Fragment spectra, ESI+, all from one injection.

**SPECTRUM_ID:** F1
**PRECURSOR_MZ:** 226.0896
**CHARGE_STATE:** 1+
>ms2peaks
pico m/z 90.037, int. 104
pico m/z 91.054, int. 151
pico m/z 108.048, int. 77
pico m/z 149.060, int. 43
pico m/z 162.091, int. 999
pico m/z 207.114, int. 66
Best ion formula, uncertain: C11H16NO2S+. Confidence 0.51. Eluted at 2.0 min.
Peak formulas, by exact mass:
  90.037 C3H8NS+
  91.054 C7H7+
  108.048 C3H10NOS+
  149.060 C9H9O2+ (C2H7NS lost)
  162.091 C10H12NO+ (CH4OS lost)

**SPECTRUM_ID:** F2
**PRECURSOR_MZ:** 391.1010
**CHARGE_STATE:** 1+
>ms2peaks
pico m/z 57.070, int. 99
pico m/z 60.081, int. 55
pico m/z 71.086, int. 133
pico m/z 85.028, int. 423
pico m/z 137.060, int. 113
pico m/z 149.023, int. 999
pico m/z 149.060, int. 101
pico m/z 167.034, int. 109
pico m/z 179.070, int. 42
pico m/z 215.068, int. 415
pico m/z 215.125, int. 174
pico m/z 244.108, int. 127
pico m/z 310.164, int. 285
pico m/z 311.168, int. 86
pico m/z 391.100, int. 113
Small ions: 85.028 C4H5O2+, 71.086 C5H11+, 60.081 C3H10N+, 57.070 C4H9+. Commonly read as 85.028 (the acylcarnitine marker), though other structures fit. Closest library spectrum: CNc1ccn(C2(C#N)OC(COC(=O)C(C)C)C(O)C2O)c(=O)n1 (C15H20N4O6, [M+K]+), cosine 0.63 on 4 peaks; too weak to name it. Eluted at 2.0 min.

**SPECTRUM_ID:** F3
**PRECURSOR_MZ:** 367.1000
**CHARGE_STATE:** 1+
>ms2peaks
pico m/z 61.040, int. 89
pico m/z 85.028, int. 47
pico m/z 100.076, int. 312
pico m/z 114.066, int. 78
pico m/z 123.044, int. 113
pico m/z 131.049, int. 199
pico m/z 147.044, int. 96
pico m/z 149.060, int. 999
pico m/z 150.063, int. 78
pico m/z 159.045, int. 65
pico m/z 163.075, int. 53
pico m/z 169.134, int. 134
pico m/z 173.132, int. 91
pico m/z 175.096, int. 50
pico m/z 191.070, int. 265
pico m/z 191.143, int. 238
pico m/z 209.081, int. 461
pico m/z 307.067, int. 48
Best ion formula, uncertain: C17H19O9+. Confidence 0.81. Eluted at 2.0 min.
Peak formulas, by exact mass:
  85.028 C4H5O2+
  123.044 C7H7O2+
  131.049 C9H7O+
  147.044 C9H7O2+
  149.060 C9H9O2+
  159.045 C10H7O2+
  163.075 C10H11O2+
  173.132 C13H17+
  191.070 C11H11O3+
  209.081 C11H13O4+

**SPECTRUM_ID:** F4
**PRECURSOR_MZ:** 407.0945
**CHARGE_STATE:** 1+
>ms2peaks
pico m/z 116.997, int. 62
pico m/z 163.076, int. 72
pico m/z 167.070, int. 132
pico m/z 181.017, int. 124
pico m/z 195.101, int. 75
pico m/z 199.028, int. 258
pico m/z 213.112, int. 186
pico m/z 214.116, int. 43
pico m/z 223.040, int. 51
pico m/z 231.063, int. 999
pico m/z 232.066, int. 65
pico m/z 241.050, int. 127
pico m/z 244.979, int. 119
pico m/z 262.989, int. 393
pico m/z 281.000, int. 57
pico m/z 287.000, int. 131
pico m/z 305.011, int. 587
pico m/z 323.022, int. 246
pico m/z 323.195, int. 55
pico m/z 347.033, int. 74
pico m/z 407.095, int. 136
Ion C17H20NaO10+, likely [M+Na]+ of C17H20O10; structure open. Much of the strong signal is not assigned to this ion. Eluted at 2.0 min.

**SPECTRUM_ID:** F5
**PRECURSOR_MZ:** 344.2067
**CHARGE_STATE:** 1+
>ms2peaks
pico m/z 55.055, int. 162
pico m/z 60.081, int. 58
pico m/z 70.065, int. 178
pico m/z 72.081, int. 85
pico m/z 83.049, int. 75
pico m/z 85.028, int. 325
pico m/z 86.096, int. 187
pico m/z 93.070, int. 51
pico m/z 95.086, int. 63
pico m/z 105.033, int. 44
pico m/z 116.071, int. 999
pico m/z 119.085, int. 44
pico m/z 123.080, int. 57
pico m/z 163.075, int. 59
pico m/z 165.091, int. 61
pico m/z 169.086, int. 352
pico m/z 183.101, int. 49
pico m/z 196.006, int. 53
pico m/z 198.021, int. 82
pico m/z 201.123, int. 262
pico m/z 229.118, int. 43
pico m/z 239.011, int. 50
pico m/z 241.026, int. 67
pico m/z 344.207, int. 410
A weak lead: CAR 10:2;O2, C17H29NO6, [M+H]+. Confidence 0.51. Eluted at 2.0 min.
Peak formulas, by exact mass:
  55.055 C4H7+
  60.081 C3H10N+
  70.065 C4H8N+
  72.081 C4H10N+
  83.049 C5H7O+
  85.028 C4H5O2+
  86.096 C5H12N+
  93.070 C7H9+
  95.086 C7H11+
  105.033 C7H5O+
  116.071 C5H10NO2+
  119.085 C9H11+
  123.080 C8H11O+
  163.075 C10H11O2+
  165.091 C10H13O2+
  169.086 C9H13O3+
  183.101 C10H15O3+
  344.207 C17H30NO6+ (precursor)

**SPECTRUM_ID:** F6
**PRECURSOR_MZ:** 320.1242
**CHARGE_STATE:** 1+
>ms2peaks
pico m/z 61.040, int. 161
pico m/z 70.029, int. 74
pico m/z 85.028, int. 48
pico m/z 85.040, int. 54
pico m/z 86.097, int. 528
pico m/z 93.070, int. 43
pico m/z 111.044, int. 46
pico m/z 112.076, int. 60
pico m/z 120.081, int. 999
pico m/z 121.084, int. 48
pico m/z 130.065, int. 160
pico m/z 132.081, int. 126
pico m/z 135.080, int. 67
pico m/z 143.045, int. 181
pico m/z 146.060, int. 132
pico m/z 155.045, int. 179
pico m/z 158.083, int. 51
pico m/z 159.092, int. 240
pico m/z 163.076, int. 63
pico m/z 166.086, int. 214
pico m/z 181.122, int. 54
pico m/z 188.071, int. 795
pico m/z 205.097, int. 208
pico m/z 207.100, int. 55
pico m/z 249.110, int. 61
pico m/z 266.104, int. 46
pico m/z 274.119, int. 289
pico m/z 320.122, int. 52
Tentatively aspartyltryptophan, NC(CC(=O)O)C(=O)NC(Cc1c[nH]c2ccccc12)C(=O)O or a related isomer (C15H17N3O5, [M+H]+). Confidence 0.50. Eluted at 2.0 min.
Structure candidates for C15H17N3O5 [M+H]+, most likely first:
  aspartyltryptophan, NC(CC(=O)O)C(=O)NC(Cc1c[nH]c2ccccc12)C(=O)O: 0.19
  other: 0.81
Peak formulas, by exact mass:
  70.029 C3H4NO+
  85.028 C4H5O2+
  85.040 C3H5N2O+
  86.097 C5H12N+
  93.070 C7H9+
  111.044 C6H7O2+
  112.076 C6H10NO+
  120.081 C8H10N+
  130.065 C9H8N+
  132.081 C9H10N+
  135.080 C9H11O+
  143.045 C5H7N2O3+
  146.060 C9H8NO+
  155.045 C6H7N2O3+
  159.092 C10H11N2+
  163.076 C10H11O2+
  166.086 C9H12NO2+
  188.071 C11H10NO2+
  205.097 C11H13N2O2+
  274.119 C14H16N3O3+ (CH2O2 lost)
  320.122 C15H18N3O5+ (precursor)

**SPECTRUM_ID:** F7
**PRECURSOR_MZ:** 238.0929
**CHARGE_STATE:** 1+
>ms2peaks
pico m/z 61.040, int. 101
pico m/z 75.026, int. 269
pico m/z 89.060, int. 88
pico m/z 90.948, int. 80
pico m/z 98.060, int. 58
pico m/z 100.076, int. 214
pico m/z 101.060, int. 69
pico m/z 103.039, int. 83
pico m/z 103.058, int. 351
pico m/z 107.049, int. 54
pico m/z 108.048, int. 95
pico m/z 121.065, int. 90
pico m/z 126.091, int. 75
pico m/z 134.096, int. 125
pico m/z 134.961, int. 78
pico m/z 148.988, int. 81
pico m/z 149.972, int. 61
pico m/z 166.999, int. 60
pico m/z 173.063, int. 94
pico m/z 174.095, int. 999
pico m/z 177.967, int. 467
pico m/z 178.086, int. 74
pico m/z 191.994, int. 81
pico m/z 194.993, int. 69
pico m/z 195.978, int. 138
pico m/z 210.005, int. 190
Small ions: 103.039 C4H7O3+, 101.060 C5H9O2+, 100.076 C5H10NO+, 98.060 C5H8NO+, 89.060 C4H9O2+. Eluted at 2.0 min.

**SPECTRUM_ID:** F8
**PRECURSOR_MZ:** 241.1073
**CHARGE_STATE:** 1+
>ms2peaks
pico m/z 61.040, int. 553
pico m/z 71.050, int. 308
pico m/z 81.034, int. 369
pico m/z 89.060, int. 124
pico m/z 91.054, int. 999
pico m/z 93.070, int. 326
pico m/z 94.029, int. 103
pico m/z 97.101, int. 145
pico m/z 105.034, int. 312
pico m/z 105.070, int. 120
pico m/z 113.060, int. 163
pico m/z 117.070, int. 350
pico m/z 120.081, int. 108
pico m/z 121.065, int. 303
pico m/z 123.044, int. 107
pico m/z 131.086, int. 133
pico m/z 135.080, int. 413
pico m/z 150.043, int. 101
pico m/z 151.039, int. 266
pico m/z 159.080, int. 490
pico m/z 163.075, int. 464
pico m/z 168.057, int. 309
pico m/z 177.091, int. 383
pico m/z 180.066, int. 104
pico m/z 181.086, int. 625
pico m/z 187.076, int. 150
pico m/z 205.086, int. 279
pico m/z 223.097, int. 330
Precursor loses H2O to 223.097, 2 H2O to 205.086, C2H4O2 to 181.086, CH2O2 + H2O to 177.091. Small ions: 135.080 C9H11O+, 131.086 C10H11+, 123.044 C7H7O2+, 121.065 C8H9O+, 120.081 C8H10N+, 117.070 C9H9+, 113.060 C6H9O2+, 105.070 C8H9+, 97.101 C7H13+, 94.029 C5H4NO+, 93.070 C7H9+, 91.054 C7H7+, 89.060 C4H9O2+, 81.034 C5H5O+, 71.050 C4H7O+. Commonly read as 91.054 (benzyl or tropylium), though other structures fit. Eluted at 2.1 min.

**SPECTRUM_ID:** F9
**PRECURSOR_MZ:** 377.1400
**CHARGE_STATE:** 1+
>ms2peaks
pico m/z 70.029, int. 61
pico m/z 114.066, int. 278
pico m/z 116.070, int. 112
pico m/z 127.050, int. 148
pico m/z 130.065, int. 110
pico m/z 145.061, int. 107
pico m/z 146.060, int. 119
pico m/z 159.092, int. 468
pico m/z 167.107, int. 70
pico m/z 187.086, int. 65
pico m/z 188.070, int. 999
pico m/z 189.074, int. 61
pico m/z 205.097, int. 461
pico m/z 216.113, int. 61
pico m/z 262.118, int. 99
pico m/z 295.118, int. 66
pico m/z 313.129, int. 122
Small ions: 159.092 C10H11N2+, 145.061 C5H9N2O3+, 130.065 C9H8N+, 127.050 C5H7N2O2+, 116.070 C5H10NO2+, 114.066 C4H8N3O+, 70.029 C3H4NO+. Commonly read as 159.092 (tryptophan immonium), though other structures fit. Eluted at 1.9 min.

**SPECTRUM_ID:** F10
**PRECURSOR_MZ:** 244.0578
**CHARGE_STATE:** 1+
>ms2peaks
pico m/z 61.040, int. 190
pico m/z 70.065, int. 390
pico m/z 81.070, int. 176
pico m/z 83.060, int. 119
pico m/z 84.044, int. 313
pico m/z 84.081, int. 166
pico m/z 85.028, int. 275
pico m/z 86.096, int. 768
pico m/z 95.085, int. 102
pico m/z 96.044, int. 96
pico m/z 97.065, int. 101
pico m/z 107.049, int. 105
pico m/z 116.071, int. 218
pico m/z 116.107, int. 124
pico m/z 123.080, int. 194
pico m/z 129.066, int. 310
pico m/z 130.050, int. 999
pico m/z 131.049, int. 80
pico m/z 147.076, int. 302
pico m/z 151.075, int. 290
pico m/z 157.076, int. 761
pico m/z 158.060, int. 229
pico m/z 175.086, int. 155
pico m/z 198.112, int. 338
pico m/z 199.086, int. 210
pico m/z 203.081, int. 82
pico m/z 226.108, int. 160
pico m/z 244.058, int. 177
Best ion formula, uncertain: C11H11NNaO4+. This ion alone may not settle the call. Eluted at 2.0 min.

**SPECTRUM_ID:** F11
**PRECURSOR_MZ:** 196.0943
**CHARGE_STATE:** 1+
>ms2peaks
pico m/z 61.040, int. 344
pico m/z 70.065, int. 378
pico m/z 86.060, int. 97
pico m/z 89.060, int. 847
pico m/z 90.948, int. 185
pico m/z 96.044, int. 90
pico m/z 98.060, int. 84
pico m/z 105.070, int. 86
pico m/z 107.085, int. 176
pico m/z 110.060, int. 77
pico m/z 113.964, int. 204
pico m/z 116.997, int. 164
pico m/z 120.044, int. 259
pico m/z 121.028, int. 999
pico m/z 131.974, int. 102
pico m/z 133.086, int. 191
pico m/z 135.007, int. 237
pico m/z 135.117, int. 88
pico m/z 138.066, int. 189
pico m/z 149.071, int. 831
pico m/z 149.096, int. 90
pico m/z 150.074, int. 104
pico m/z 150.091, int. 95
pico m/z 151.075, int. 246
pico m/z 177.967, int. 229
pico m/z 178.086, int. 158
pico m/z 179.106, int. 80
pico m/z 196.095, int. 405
The ion is C8H15NNaO3+. This ion alone may not settle the call. Eluted at 2.1 min.

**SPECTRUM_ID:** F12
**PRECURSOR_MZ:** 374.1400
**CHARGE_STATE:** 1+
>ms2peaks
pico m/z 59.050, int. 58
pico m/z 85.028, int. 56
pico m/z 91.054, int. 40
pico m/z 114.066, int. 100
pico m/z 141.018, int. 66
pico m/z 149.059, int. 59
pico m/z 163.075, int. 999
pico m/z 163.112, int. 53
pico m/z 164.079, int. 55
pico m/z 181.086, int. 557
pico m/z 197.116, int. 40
Small ions: 114.066 C4H8N3O+, 85.028 C4H5O2+, 59.050 C3H7O+. Eluted at 2.1 min.

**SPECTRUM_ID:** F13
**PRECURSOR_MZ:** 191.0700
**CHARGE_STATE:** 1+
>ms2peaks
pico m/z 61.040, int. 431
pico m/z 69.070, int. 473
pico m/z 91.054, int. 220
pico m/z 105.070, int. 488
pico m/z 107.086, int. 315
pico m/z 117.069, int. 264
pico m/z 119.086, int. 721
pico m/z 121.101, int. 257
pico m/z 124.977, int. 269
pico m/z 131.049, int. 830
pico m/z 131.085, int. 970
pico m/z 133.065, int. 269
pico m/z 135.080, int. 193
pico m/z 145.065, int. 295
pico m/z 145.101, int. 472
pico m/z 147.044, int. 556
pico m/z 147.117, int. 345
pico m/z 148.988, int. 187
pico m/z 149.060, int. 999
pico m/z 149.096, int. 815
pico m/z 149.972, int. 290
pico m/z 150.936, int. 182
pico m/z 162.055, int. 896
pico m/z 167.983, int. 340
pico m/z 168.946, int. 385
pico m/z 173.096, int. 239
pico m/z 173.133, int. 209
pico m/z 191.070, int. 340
The ion is C11H11O3+. Eluted at 2.1 min.

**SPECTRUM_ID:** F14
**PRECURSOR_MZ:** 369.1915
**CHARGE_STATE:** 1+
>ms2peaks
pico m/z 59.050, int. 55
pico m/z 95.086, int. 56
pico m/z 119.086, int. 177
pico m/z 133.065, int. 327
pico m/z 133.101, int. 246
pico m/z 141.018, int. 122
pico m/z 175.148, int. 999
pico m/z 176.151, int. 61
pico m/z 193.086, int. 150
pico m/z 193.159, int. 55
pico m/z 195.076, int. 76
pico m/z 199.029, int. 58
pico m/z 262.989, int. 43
Small ions: 141.018 C6H5O4+, 133.101 C10H13+, 119.086 C9H11+, 95.086 C7H11+, 59.050 C3H7O+. Candidate ion formulas, none certain: C20H25N4O3+ 0.42; C19H29O7+ 0.14. Eluted at 2.0 min.

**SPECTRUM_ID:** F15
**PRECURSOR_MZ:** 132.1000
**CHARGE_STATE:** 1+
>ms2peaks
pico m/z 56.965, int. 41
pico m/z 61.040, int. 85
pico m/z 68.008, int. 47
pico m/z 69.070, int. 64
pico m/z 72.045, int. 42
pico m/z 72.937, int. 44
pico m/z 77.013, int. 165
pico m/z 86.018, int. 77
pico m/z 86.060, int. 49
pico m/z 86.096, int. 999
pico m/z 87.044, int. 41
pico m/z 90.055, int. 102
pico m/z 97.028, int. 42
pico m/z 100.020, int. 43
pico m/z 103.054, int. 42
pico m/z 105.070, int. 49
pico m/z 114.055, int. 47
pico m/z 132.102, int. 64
Ion C6H14NO2+, likely [M+H]+ of C6H13NO2; structure open. Confidence 0.80. Eluted at 2.0 min.
Peak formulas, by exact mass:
  69.070 C5H9+ (CH5NO2 lost)
  72.045 C3H6NO+ (C3H8O lost)
  86.060 C4H8NO+ (C2H6O lost)
  86.096 C5H12N+ (CH2O2 lost)
  87.044 C4H7O2+ (C2H7N lost)
  90.055 C3H8NO2+ (C3H6 lost)
  132.102 C6H14NO2+ (precursor)

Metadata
Sample origin: Homo sapiens
Instrument: Q Exactive
Preparation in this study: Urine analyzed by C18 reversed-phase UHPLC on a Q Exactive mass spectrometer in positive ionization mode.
This injection: clinical group: healthy; method: C18 RP-UHPLC positive mode, Q Exactive; material: urine
Data set: SEED Grants - - Urine
Tags: GNPS, Urine, SEED Grants, Metabolomics
